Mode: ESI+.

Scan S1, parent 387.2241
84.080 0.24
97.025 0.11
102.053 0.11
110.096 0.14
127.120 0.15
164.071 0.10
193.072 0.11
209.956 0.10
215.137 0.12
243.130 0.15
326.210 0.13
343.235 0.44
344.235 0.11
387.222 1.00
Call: Losses from the precursor: CO2 to 343.235. Small ions: 110.096 C7H12N+, 84.080 C5H10N+. Commonly read as 84.080 (lysine or pipecolate immonium), though other structures fit. RT 2.4 min.

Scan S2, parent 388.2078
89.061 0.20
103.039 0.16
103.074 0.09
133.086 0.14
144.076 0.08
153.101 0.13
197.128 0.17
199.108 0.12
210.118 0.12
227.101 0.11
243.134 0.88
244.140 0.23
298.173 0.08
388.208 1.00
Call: Small ions: 144.076 C5H10N3O2+, 103.039 C4H7O3+. Ranked ion formulas (unconfirmed): C17H30N3O7+ (score 0.18, explains 63%). RT 3.4 min.

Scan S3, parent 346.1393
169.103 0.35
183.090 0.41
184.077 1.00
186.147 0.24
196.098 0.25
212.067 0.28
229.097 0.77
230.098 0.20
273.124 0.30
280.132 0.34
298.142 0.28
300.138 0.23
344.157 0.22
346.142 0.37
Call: Not annotated. RT 2.8 min.

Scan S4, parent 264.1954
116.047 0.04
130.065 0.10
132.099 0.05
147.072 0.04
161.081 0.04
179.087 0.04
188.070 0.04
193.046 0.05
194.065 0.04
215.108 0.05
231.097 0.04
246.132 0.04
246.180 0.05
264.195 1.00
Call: The ion is C16H26NO2+. RT 3.1 min.

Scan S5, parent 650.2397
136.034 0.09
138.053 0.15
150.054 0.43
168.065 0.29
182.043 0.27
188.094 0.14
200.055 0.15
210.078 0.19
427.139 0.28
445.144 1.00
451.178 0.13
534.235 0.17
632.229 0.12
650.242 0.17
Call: Losses from the precursor: H2O to 632.229. Tentative composition C26H40N3O16+. RT 2.3 min.

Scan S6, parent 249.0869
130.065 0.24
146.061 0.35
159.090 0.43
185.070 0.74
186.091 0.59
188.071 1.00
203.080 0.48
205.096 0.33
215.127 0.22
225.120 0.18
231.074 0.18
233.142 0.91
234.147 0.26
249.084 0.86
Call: Losses from the precursor: CO2 to 205.096, CH2O2 + H2O to 185.070. The ion is C12H13N2O4+. RT 2.5 min.

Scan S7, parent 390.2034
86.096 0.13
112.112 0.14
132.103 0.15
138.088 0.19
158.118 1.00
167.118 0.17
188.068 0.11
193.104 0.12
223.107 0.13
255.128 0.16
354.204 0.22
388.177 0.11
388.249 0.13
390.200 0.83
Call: Small ions: 167.118 C9H15N2O+, 158.118 C8H16NO2+, 112.112 C7H14N+, 86.096 C5H12N+. RT 3.1 min.

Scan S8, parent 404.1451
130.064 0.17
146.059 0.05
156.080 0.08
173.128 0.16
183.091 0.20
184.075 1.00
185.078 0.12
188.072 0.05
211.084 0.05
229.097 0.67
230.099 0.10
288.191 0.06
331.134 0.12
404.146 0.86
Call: Small ions: 173.128 C8H17N2O2+, 156.080 C11H10N+, 130.064 C9H8N+. Commonly read as 130.064 (indole methylene), though other structures fit. RT 3.0 min.

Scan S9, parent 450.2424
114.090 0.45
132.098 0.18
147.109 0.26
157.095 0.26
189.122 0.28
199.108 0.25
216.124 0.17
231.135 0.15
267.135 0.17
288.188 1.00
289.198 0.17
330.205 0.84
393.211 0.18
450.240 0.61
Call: Losses from the precursor: C6H10O5 to 288.188. RT 2.9 min.

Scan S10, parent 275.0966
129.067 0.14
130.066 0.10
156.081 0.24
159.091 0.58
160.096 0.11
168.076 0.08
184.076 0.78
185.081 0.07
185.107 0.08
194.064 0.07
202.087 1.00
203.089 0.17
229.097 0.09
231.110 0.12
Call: Small ions: 168.076 C7H10N3O2+, 159.091 C10H11N2+. Commonly read as 159.091 (tryptophan immonium), though other structures fit. RT 2.5 min.

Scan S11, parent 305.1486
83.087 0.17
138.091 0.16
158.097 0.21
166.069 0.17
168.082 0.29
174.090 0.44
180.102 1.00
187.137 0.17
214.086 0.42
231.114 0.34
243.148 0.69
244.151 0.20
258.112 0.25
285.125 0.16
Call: Losses from the precursor: C3H9NO2 to 214.086. Tentative composition C16H21N2O4+. This scan alone may not settle the call. RT 3.3 min.

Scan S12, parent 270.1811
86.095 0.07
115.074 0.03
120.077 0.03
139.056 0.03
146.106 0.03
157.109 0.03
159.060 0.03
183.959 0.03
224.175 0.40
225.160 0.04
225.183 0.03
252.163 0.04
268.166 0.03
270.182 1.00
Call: Losses from the precursor: CH3NO to 225.160, CH2O2 to 224.175. Tentative composition C13H24N3O3+. This ion alone may not settle the call. RT 3.2 min.

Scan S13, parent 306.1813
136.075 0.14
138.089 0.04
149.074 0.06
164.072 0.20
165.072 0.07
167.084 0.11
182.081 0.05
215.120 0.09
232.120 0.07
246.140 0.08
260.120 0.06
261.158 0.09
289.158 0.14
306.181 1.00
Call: Tentative composition C16H24N3O3+. This scan alone may not settle the call. RT 3.1 min.

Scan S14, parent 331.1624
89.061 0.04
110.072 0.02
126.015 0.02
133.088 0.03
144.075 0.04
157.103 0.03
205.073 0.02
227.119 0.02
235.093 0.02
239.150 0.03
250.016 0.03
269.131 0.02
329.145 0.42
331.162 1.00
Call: Tentative composition C16H24N2NaO4+. RT 3.2 min.

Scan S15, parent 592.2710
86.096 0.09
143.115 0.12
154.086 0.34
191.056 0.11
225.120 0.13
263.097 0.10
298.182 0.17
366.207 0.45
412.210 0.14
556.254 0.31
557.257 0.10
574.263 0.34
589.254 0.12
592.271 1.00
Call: Small ions: 154.086 C8H12NO2+, 86.096 C5H12N+. Commonly read as 86.096 (leucine or isoleucine immonium), though other structures fit. RT 2.8 min.

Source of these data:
Organism or sample type: Homo sapiens
Mass spectrometer: maXis impact HD
Method: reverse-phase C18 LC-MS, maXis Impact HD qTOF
Material: stool (fecal swab)
Extract: 90% ethanol-water
Study: American Gut Phase 1 - Metabolomics
